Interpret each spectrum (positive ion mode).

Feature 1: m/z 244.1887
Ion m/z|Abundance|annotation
83.0846|11.34|C6H11+
100.0748|6.27|C5H10NO+
115.1136|5.37|
121.0991|5.97|
123.0461|29.54|
137.0581|9.85|
153.1227|8.36|
157.0142|5.97|
163.1478|5.97|C12H19+ (CH7NO3 lost)
179.0253|5.97|
181.1519|5.67|
184.0900|9.25|
189.0797|5.08|
196.0932|8.06|
198.1395|10.45|
198.1831|11.34|C12H24NO+ (CH2O2 lost)
218.1132|6.27|
222.1027|7.17|
223.0418|6.27|
226.1791|100.00|C13H24NO2+ (H2O lost)
227.1810|10.45|
235.1139|8.95|
Call: C13H26NO3+; most likely C13H25NO3 as [M+H]+. No structure assigned. It comes off at 4.7 min.
Candidates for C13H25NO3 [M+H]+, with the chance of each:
  N-Undecanoylglycine, CCCCCCCCCCC(=O)NCC(=O)O, p=0.14
  something else, p=0.86

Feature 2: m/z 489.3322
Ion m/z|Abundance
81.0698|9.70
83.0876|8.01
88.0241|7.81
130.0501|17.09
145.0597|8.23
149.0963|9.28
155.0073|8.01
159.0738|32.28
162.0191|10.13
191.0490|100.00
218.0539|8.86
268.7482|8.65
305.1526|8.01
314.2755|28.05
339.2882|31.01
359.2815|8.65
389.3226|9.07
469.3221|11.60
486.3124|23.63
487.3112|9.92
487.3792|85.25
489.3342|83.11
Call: Composition C26H50O6P+; not identified further. This ion alone may not settle the call. It comes off at 8.2 min.

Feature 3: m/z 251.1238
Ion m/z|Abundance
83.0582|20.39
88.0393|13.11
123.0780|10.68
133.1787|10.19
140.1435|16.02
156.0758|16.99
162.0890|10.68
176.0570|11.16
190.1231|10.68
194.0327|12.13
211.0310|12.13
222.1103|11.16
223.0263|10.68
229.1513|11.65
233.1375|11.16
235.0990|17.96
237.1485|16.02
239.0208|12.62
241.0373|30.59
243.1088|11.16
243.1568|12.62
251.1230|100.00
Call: Ion formula probably C12H20NaO4+. This ion alone may not settle the call. Some main peaks are unassigned, so the spectrum may be mixed. It comes off at 2.8 min.

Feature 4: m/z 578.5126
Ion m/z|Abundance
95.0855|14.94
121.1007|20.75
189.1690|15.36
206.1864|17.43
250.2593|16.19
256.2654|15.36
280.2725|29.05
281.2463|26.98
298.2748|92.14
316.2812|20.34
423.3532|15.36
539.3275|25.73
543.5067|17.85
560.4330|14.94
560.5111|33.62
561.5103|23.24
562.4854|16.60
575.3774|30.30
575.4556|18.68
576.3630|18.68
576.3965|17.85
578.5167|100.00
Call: Ion formula probably C36H68NO4+. This ion alone may not settle the call. Some main peaks are unassigned, so the spectrum may be mixed. It comes off at 12.4 min.

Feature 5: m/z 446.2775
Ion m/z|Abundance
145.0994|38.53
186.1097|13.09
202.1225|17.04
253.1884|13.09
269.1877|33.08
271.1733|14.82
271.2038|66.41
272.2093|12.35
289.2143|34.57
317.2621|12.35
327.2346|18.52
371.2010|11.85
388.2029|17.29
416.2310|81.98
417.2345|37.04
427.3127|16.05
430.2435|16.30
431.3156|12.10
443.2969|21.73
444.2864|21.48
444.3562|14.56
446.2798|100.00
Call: No annotation. It comes off at 6.1 min.

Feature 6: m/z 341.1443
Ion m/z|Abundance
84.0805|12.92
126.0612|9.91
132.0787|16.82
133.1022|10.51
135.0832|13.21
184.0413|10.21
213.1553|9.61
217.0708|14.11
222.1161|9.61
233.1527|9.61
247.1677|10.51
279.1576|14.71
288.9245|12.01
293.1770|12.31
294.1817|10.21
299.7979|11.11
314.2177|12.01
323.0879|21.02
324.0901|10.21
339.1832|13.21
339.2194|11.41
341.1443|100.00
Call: Ion formula probably C17H22N2NaO4+. This ion alone may not settle the call. It comes off at 3.6 min.

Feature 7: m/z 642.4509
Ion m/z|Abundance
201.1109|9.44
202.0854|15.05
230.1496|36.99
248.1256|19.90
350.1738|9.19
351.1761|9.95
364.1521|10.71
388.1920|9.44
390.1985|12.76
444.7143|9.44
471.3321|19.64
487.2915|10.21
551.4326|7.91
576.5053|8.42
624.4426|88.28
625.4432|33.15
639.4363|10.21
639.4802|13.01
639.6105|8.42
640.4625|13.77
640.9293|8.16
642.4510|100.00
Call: Mass differences fit H2O to 624.4426. Tentative formulas, best first: C42H60NO4+ (63% of fragment height). Under C42H60NO4+: main product ions: 624.4426 C42H58NO3+, 388.1920 C25H26NO3+, 364.1521 C22H22NO4+, 351.1761 C26H23O+, 350.1738 C22H24NO3+, 248.1256 C14H18NO3+, 202.0854 C12H12NO2+, 201.1109 C10H17O4+. It comes off at 13.4 min.

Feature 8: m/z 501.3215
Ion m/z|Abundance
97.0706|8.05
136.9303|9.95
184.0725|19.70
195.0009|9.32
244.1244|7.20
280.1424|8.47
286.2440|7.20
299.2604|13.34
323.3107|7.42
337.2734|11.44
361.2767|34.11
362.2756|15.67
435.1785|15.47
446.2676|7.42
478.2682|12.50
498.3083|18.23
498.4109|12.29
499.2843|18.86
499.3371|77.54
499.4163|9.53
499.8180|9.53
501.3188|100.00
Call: Unassigned. It comes off at 7.1 min.

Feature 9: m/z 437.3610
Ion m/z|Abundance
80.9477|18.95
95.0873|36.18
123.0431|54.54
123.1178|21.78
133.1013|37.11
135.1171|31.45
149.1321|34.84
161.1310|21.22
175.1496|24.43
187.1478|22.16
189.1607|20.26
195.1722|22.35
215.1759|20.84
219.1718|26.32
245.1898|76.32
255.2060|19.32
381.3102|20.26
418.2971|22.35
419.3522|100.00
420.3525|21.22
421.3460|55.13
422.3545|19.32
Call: Ion formula probably C27H49O4+. It comes off at 9.0 min.

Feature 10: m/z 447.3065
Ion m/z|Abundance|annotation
121.1008|11.98|C9H13+
133.0656|8.09|C9H9O+
133.1012|8.60|C10H13+
155.0832|7.42|
221.1284|7.42|
251.1790|15.69|
252.1780|10.63|
269.1899|100.00|C19H25O+
270.1938|12.48|
271.1961|7.59|
289.2112|8.60|
383.9362|6.92|
412.7079|7.59|
426.2429|11.30|
427.3608|7.59|
429.3030|18.55|
430.2998|7.93|
431.2372|6.58|
445.2397|9.28|
445.2655|11.80|
445.3159|8.94|
447.3090|87.35|C27H43O5+ (precursor)
Call: Ion formula probably C27H43O5+. A better scan would help confirm this. It comes off at 6.0 min.

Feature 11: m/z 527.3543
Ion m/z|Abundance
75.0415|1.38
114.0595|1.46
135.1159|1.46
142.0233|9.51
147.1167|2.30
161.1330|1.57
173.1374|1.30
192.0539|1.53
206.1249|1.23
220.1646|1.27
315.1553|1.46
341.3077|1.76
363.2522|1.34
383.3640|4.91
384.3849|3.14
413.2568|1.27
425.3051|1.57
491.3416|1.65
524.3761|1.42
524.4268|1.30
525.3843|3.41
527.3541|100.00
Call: Fragments with one fitting formula: 161.1330 C12H17+, 147.1167 C11H15+. It comes off at 9.7 min.

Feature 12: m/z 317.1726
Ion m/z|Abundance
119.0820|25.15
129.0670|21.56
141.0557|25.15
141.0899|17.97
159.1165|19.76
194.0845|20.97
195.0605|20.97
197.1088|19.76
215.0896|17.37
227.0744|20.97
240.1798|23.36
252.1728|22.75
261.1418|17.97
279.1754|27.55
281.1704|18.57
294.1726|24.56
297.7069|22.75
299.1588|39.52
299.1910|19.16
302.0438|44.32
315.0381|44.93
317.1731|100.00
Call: Ion formula probably C19H25O4+. A better scan would help confirm this. Some main peaks are unassigned, so the spectrum may be mixed. It comes off at 4.1 min.

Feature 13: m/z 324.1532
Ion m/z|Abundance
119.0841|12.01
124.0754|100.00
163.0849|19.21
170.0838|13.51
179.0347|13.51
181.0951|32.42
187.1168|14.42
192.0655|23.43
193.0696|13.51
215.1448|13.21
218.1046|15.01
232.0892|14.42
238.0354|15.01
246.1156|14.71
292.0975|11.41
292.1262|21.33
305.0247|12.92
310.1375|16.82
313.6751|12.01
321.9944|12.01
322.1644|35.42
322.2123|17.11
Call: Mass differences fit CH4O to 292.1262. It comes off at 2.6 min.

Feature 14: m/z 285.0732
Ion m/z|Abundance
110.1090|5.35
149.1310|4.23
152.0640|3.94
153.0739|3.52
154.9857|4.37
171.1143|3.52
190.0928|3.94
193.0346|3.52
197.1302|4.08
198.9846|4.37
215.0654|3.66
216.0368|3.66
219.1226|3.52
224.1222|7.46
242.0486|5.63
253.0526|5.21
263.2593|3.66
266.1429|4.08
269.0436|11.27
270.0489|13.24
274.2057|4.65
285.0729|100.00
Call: Ion formula probably C16H13O5+. A better scan would help confirm this. It comes off at 5.8 min.

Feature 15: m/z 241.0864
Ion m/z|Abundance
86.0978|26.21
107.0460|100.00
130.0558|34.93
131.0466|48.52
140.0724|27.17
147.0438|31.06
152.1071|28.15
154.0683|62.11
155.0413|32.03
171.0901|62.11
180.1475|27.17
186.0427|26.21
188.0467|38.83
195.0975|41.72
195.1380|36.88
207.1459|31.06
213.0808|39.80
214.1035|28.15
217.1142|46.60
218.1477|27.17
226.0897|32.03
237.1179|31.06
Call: Not annotated. It comes off at 2.9 min.

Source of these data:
Species: Mus musculus
Acquired on: maXis
Run details: strain: C57Bl/6; antibiotics: none; time: 6 months; extract: ethanol-water (9:1); method: reverse phase C18, ESI positive, maXis Impact HD; material: feces; treatment: normal chow diet
Data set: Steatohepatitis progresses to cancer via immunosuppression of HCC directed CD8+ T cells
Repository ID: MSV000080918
